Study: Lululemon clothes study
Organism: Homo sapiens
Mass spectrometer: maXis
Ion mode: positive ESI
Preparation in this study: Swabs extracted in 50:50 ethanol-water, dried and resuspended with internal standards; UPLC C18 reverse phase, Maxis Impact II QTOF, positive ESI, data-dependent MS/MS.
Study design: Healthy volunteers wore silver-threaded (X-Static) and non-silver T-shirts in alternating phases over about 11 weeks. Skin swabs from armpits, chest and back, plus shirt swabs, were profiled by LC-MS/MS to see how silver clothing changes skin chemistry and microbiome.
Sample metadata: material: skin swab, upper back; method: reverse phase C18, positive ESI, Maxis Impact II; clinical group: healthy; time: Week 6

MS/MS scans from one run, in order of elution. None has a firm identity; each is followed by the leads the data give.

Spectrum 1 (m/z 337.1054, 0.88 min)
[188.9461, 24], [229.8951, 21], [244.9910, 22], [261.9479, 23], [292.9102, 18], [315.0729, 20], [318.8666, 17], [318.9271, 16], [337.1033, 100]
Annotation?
Composition C18H18NaO5+; not identified further. This ion alone may not settle the call.

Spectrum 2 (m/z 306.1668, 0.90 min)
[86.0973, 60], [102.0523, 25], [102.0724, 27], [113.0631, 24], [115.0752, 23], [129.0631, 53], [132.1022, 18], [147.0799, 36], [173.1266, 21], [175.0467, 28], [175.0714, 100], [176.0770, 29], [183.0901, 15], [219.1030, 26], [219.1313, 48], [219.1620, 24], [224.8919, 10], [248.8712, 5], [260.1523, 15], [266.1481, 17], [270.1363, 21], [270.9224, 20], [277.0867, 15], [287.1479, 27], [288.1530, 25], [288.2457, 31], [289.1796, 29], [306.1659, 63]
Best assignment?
Best ion formula, uncertain: C12H24N3O6+. This scan alone may not settle the call.

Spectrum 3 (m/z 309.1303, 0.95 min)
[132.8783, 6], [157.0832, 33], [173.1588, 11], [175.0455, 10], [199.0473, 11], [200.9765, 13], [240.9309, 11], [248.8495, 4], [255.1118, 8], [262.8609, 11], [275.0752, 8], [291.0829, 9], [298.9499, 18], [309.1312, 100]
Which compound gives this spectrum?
Composition C14H22NaO6+; not identified further. This ion alone may not settle the call.

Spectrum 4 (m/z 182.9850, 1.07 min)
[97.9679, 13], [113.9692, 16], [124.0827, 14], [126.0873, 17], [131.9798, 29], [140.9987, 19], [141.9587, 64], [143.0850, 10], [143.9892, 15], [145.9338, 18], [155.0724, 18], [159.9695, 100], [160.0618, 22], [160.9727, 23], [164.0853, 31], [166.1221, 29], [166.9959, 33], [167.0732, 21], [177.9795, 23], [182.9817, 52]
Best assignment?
Likely inorganic or metal-containing ion. This scan alone may not settle the call. (p = 0.78)

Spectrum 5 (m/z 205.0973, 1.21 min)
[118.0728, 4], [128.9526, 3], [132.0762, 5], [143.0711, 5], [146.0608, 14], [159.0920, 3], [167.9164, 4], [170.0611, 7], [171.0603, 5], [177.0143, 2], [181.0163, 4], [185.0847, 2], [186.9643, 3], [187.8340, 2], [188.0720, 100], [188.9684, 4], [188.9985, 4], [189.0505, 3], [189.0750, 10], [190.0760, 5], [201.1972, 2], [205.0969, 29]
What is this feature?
[M+H]+ of C11H12N2O2, probably Tryptophan, NC(Cc1c[nH]c2ccccc12)C(=O)O. Likely class: Indoles and derivatives. This scan alone may not settle the call. (p = 0.79).
Peaks:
- m/z 146.0608 C9H8NO+
- m/z 170.0611 C11H8NO+
- m/z 188.0720 C11H10NO2+
- m/z 205.0969 precursor
Ranked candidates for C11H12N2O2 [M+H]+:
- Tryptophan, NC(Cc1c[nH]c2ccccc12)C(=O)O, p=79%
- other, p=21%

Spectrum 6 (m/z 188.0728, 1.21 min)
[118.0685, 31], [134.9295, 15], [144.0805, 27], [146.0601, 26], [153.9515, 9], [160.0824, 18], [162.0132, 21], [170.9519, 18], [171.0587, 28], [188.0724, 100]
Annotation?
Best ion formula, uncertain: C11H10NO2+. This scan alone may not settle the call.

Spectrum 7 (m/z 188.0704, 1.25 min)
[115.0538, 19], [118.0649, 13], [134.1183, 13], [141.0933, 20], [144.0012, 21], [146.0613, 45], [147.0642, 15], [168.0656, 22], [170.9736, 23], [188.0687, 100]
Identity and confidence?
Composition C11H10NO2+; not identified further.

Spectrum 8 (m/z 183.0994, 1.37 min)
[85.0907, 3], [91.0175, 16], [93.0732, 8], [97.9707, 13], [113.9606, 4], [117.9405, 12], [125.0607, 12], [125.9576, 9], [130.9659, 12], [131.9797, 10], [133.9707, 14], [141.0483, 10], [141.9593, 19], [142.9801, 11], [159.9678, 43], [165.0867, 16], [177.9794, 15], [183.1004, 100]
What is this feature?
Best ion formula, uncertain: C10H15O3+. This scan alone may not settle the call.

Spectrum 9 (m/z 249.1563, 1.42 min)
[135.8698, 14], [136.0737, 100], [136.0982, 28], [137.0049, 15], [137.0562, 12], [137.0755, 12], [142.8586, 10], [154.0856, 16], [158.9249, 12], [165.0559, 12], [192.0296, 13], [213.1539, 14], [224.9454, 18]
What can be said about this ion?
Composition C12H22N2NaO2+; not identified further. This scan alone may not settle the call. (p = 0.98).
Peaks:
- m/z 136.0737 C6H11NNaO+
- m/z 137.0562 C6H10NaO2+

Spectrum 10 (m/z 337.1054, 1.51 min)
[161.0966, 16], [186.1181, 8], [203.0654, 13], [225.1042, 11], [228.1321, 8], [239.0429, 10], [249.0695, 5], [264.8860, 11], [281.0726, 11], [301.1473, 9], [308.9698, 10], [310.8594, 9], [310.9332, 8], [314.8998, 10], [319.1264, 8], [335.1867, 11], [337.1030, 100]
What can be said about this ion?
Best ion formula, uncertain: C18H18NaO5+. This ion alone may not settle the call.

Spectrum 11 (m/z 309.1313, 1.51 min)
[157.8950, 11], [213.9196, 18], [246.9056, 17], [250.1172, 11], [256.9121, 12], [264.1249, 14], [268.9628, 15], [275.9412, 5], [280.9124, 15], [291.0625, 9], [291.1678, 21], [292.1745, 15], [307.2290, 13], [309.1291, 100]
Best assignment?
Best ion formula, uncertain: C14H22NaO6+. This ion alone may not settle the call. Much of the strong signal is not assigned to this ion.

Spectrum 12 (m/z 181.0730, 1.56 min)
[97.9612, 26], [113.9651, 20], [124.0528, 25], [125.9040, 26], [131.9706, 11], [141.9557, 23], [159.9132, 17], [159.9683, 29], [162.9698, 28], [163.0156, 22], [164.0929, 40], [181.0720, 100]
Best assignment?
Likely inorganic or metal-containing ion. This scan alone may not settle the call. (p = 0.77)

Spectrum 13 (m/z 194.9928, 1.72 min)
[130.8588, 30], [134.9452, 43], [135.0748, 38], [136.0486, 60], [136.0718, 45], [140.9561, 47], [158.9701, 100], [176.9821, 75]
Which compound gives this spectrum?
Likely inorganic or metal-containing ion. This scan alone may not settle the call. (p = 0.74)

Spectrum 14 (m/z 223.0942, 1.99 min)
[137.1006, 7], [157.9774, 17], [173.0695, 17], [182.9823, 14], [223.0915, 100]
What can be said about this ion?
Best ion formula, uncertain: C10H16NaO4+. This ion alone may not settle the call.

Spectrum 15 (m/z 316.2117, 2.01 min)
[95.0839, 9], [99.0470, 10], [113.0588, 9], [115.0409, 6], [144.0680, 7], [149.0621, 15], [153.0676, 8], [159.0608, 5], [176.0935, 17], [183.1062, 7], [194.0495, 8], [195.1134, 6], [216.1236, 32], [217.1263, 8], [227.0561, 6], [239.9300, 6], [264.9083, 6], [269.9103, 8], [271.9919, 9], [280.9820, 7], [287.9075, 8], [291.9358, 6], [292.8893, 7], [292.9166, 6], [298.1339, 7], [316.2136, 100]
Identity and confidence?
Best ion formula, uncertain: C16H30NO5+. This scan alone may not settle the call.
